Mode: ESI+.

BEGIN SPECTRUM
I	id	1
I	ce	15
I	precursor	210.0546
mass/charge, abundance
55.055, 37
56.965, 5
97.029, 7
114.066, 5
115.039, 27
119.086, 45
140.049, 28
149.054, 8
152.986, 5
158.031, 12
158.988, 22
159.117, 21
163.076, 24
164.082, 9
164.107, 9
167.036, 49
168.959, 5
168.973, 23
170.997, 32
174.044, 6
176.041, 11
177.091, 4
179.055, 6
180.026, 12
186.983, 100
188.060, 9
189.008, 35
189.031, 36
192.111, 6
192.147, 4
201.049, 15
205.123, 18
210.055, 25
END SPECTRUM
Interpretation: Fragments with one fitting formula: 115.039 C5H7O3+, 55.055 C4H7+.

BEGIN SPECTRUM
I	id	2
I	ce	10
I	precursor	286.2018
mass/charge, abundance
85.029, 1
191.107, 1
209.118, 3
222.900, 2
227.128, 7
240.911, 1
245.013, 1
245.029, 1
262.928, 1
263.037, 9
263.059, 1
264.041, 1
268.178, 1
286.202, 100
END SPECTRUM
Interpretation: Ion formula C15H28NO4+; adduct and structure open. A better scan would help confirm this.

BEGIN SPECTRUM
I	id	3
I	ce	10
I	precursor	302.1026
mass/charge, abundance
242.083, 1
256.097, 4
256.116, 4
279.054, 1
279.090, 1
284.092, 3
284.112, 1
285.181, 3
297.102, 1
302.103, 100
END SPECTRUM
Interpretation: Best ion formula, uncertain: C16H16NO5+.

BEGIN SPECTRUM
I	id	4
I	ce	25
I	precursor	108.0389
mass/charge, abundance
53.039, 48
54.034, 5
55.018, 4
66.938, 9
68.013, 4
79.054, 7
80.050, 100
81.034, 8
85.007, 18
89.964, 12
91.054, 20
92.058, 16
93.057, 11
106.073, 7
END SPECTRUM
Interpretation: Not annotated.

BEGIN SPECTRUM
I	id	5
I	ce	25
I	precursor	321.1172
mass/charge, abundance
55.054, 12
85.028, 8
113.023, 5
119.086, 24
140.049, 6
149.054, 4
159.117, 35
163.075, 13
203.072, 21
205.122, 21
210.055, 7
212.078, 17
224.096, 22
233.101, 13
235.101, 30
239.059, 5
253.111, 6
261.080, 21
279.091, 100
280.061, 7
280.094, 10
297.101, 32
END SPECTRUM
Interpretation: Fragments with one fitting formula: 159.117 C12H15+, 119.086 C9H11+, 113.023 C5H5O3+, 85.028 C4H5O2+, 55.054 C4H7+.

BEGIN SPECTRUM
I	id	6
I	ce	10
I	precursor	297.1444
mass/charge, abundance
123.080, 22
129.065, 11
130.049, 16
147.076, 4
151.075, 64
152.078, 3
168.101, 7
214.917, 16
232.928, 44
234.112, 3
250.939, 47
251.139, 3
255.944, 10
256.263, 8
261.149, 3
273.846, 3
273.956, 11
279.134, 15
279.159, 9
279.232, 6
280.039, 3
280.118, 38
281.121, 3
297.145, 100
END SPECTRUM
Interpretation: Losses from the precursor: NH3 to 280.118, H2O to 279.134, C5H7NO3 to 168.101.

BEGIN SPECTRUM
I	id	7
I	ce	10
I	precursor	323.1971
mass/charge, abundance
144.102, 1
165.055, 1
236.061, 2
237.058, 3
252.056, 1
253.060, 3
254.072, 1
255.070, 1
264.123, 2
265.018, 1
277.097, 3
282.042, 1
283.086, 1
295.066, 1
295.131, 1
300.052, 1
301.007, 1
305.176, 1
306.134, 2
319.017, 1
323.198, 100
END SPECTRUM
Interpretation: Ion formula C17H27N2O4+; adduct and structure open. A better scan would help confirm this.

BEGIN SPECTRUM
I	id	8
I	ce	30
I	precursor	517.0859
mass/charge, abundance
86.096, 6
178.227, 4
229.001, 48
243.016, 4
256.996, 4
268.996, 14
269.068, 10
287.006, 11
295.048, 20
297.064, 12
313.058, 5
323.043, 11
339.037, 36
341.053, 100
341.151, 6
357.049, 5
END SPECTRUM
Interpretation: Losses from the precursor: C6H8O6 to 341.053. Fragments with one fitting formula: 86.096 C5H12N+.

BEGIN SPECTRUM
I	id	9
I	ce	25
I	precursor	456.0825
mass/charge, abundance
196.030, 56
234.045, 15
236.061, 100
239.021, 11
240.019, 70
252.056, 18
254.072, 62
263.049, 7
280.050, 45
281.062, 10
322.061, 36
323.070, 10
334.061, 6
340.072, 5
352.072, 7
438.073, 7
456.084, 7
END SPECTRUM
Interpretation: Reads as iron adduct ion (FeC17H24N2O9+).

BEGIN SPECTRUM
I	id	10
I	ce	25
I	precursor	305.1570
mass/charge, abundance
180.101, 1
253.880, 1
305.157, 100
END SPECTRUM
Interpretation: Ion formula C12H26NaO7+; adduct and structure open. Another ion of the same compound would help confirm this.

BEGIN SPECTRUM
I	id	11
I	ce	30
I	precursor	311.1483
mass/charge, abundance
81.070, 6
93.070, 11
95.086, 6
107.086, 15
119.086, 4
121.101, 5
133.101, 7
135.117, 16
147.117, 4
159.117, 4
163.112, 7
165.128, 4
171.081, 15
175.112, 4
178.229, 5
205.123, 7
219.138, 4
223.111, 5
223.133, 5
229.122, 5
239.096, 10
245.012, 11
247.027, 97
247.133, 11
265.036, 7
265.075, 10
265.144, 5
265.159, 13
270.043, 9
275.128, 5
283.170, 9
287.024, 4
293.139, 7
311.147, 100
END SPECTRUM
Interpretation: Losses from the precursor: CH2O2 + H2O to 247.133, C6H8O6 to 135.117. Fragments with one fitting formula: 163.112 C11H15O+, 135.117 C10H15+, 133.101 C10H13+, 121.101 C9H13+, 107.086 C8H11+, 95.086 C7H11+, 93.070 C7H9+, 81.070 C6H9+.

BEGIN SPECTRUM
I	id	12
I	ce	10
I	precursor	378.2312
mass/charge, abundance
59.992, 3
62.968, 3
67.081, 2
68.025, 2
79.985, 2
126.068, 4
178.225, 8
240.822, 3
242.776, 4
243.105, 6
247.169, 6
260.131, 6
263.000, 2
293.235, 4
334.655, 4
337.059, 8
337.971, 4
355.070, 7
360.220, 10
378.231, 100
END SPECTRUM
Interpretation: Losses from the precursor: H2O to 360.220. Fragments with one fitting formula: 68.025 C2H2N3+.

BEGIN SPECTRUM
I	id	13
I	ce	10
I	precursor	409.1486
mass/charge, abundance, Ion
64.941, 3, 
155.931, 3, 
157.839, 2, 
177.068, 2, 
188.956, 3, 
213.273, 3, 
233.080, 3, C13H13O4+ (loss of C5H13NaO5)
233.117, 43, C14H17O3+ (loss of C4H9NaO6)
251.128, 4, C14H19O4+ (loss of C4H7NaO5)
277.071, 4, 
365.070, 3, 
391.137, 6, C18H24NaO8+ (loss of H2O)
409.148, 100, C18H26NaO9+ (precursor)
END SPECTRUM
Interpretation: Best ion formula, uncertain: C18H26NaO9+. A better scan would help confirm this.

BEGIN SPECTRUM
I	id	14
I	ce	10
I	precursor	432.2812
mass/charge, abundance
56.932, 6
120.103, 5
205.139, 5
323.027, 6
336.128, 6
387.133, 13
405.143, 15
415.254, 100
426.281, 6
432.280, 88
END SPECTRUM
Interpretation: Losses from the precursor: NH3 to 415.254. Formula candidates: C28H35FN3+, score 0.81. Top candidate: [M+H]+ of C28H34FN3. Under C28H35FN3+: fragments: 415.254 C28H32FN2+, 205.139 C14H18F+.

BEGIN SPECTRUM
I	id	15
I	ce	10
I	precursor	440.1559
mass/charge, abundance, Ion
137.060, 4, C8H9O2+
247.097, 100, C14H15O4+ (loss of C6H11NO6)
264.124, 8, C14H18NO4+ (loss of C6H8O6)
380.120, 4, 
422.118, 6, 
440.156, 59, C20H26NO10+ (precursor)
END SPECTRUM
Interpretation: Best ion formula, uncertain: C20H26NO10+.

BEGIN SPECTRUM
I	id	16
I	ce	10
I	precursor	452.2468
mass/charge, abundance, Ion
95.863, 2, 
122.027, 27, C3H8NO2S+
181.186, 1, 
207.163, 3, 
218.115, 2, 
227.915, 3, 
252.251, 3, 
272.241, 3, C16H34NS+ (loss of C8H4O5)
276.063, 1, 
295.207, 3, 
318.074, 6, 
327.283, 3, 
331.226, 10, C21H31O3+ (loss of C3H7NO2S)
384.719, 4, 
392.074, 11, 
393.102, 5, 
406.104, 4, 
434.084, 3, 
435.221, 7, C24H35O5S+ (loss of NH3)
435.293, 3, 
452.246, 100, C24H38NO5S+ (precursor)
END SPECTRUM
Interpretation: Ion C24H38NO5S+, likely [M+H]+ of C24H37NO5S; structure open. A better scan would help confirm this.

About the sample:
Source given for the study: Homo sapiens
Project: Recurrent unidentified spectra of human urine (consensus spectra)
